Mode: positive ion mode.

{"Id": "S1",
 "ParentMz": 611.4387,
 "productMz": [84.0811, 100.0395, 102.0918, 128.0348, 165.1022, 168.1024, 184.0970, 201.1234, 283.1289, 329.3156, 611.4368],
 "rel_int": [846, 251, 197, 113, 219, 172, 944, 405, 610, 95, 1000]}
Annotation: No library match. Candidate ion formulas, none certain: C32H59N4O7+, score 0.14. Small ions: 128.0348 C5H6NO3+, 102.0918 C5H12NO+, 100.0395 C4H6NO2+, 84.0811 C5H10N+. Possible markers: 84.0811 (lysine or pipecolate immonium). RT 786 s.

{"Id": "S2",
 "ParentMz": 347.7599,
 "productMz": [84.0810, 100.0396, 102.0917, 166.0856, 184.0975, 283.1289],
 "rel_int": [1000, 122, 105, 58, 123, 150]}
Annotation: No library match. No formula scored well. Small ions: 102.0917 C5H12NO+, 100.0396 C4H6NO2+, 84.0810 C5H10N+. Possible markers: 84.0810 (lysine or pipecolate immonium). RT 788 s.

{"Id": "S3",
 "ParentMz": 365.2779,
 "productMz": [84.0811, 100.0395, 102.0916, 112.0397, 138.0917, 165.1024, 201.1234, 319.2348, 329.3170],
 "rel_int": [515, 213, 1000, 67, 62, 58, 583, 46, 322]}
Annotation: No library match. Candidate ion formulas, none certain: C21H37N2O3+, score 0.37. Small ions: 138.0917 C8H12NO+, 112.0397 C5H6NO2+, 102.0916 C5H12NO+, 100.0395 C4H6NO2+, 84.0811 C5H10N+. Possible markers: 84.0811 (lysine or pipecolate immonium). RT 793 s.

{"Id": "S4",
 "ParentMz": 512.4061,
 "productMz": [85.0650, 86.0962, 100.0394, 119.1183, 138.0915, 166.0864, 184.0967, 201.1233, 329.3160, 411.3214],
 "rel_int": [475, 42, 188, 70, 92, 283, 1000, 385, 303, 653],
 "assignment": ["C5H9O+", "C5H12N+", "C4H6NO2+", "C5H15N2O+", "C8H12NO+", "C9H12NO2+", "C9H14NO3+", "", "C19H41N2O2+", "C23H43N2O4+"]}
Annotation: Ion formula probably C28H54N3O5+. RT 796 s.

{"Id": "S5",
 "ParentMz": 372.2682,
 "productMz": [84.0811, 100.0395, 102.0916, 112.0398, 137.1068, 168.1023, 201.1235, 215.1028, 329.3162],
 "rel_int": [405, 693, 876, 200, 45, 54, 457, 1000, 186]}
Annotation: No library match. No formula scored well. Small ions: 112.0398 C5H6NO2+, 102.0916 C5H12NO+, 100.0395 C4H6NO2+, 84.0811 C5H10N+. Possible markers: 84.0811 (lysine or pipecolate immonium). RT 804 s.

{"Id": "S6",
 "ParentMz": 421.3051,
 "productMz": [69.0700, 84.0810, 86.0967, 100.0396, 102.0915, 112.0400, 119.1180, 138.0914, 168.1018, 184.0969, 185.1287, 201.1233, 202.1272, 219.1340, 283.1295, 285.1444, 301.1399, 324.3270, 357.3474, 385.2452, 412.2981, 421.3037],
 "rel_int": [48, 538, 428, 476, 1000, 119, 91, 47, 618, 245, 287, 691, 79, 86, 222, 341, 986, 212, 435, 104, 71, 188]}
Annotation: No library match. No formula scored well. Small ions: 119.1180 C5H15N2O+, 112.0400 C5H6NO2+, 102.0915 C5H12NO+, 100.0396 C4H6NO2+, 86.0967 C5H12N+, 84.0810 C5H10N+. Possible markers: 86.0967 (leucine or isoleucine immonium), 84.0810 (lysine or pipecolate immonium). RT 804 s.

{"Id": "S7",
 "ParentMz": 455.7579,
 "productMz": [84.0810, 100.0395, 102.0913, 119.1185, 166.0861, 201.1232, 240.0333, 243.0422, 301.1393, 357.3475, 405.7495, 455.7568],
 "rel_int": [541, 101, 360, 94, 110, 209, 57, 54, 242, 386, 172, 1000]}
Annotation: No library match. No formula scored well. Small ions: 119.1185 C5H15N2O+, 100.0395 C4H6NO2+, 84.0810 C5H10N+. Possible markers: 84.0810 (lysine or pipecolate immonium). RT 814 s.

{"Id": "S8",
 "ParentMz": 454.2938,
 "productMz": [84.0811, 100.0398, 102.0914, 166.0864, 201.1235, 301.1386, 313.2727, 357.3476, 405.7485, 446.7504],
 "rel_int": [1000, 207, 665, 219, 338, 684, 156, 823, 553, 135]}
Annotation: Ion formula probably C26H41NNaO4+. Another ion of the same compound would help confirm this. RT 817 s.

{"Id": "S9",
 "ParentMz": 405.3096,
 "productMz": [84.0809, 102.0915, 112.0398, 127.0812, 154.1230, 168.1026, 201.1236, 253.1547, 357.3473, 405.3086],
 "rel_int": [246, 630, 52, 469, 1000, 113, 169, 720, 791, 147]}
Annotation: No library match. No formula scored well. Small ions: 154.1230 C9H16NO+, 112.0398 C5H6NO2+, 84.0809 C5H10N+. Possible markers: 84.0809 (lysine or pipecolate immonium). RT 821 s.

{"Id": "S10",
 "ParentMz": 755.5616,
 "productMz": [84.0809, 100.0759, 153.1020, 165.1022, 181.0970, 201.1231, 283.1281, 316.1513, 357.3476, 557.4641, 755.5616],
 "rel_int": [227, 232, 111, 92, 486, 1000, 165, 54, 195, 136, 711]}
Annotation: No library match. No formula scored well. Small ions: 100.0759 C5H10NO+, 84.0809 C5H10N+. Possible markers: 84.0809 (lysine or pipecolate immonium). RT 826 s.

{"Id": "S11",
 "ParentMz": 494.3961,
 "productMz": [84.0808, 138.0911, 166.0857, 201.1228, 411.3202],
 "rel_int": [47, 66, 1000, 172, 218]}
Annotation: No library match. Candidate ion formulas, none certain: C28H52N3O4+, score 0.54. Top candidate: [M+H]+ of C28H51N3O4. Assuming C28H52N3O4+: fragments: 411.3202 C23H43N2O4+, 166.0857 C9H12NO2+, 138.0911 C8H12NO+, 84.0808 C5H10N+. RT 827 s.

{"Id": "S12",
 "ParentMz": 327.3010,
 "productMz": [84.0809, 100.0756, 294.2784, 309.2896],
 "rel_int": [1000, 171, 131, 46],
 "assignment": ["C5H10N+", "C5H10NO+", "", "C19H37N2O+ (loss of H2O)"]}
Annotation: Likely formula C19H38N2O2 ([M+H]+, ion C19H39N2O2+). RT 832 s.
Possible structures for C19H38N2O2 [M+H]+ (probability): tert-butyl 2-(piperidin-3-ylamino)decanoate, CCCCCCCCC(NC1CCCNC1)C(=O)OC(C)(C)C: 0.14; something else: 0.86

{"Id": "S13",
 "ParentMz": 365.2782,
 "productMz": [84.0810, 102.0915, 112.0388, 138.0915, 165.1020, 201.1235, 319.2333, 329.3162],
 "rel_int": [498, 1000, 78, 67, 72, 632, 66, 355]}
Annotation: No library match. Candidate ion formulas, none certain: C21H37N2O3+, score 0.37. Small ions: 112.0388 C5H6NO2+, 84.0810 C5H10N+. Possible markers: 84.0810 (lysine or pipecolate immonium). RT 849 s.

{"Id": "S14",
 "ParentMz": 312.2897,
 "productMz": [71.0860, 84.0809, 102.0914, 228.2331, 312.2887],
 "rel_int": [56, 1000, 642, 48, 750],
 "assignment": ["C5H11+", "C5H10N+", "C5H12NO+", "C14H30NO+ (loss of C5H8O)", "C19H38NO2+ precursor"]}
Annotation: Likely formula C19H37NO2 ([M+H]+, ion C19H38NO2+). RT 876 s.

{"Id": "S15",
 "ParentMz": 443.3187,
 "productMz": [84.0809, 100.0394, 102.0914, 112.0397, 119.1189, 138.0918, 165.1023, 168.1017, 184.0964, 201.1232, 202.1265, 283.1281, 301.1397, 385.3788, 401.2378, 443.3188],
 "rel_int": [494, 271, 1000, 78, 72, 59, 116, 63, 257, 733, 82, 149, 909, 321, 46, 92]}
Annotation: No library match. No formula scored well. Small ions: 138.0918 C8H12NO+, 112.0397 C5H6NO2+, 100.0394 C4H6NO2+, 84.0809 C5H10N+. Possible markers: 84.0809 (lysine or pipecolate immonium). RT 884 s.

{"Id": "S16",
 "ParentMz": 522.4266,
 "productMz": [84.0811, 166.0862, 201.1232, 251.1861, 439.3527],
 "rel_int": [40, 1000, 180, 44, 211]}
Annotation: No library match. Candidate ion formulas, none certain: C30H56N3O4+, score 0.24. RT 912 s.

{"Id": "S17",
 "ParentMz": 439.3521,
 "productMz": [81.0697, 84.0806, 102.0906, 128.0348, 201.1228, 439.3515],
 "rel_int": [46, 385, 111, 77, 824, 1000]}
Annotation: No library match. Candidate ion formulas, none certain: C25H47N2O4+, score 0.79. Top candidate: [M+H]+ of C25H46N2O4. Assuming C25H47N2O4+: main product ions: 128.0348 C5H6NO3+, 102.0906 C5H12NO+, 84.0806 C5H10N+, 81.0697 C6H9+. RT 916 s.

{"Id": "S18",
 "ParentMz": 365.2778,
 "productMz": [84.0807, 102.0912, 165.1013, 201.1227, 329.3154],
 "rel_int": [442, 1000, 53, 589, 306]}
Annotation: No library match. Candidate ion formulas, none certain: C21H37N2O3+, score 0.27. Small ions: 84.0807 C5H10N+. Possible markers: 84.0807 (lysine or pipecolate immonium). RT 956 s.

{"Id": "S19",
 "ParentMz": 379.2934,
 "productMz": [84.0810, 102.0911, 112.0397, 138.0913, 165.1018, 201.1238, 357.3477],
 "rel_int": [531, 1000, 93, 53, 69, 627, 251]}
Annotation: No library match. Candidate ion formulas, none certain: C22H39N2O3+, score 0.32. Small ions: 112.0397 C5H6NO2+, 84.0810 C5H10N+. Possible markers: 84.0810 (lysine or pipecolate immonium). RT 959 s.

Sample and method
Organism: Pseudoalteromonas
MS platform: impact II
Study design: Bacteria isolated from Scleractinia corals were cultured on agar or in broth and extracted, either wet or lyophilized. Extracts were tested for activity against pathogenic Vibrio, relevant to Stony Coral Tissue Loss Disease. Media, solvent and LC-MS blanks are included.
Extract: Lyophilized
Strain: Cnat-2-18
Medium: agar
Dataset: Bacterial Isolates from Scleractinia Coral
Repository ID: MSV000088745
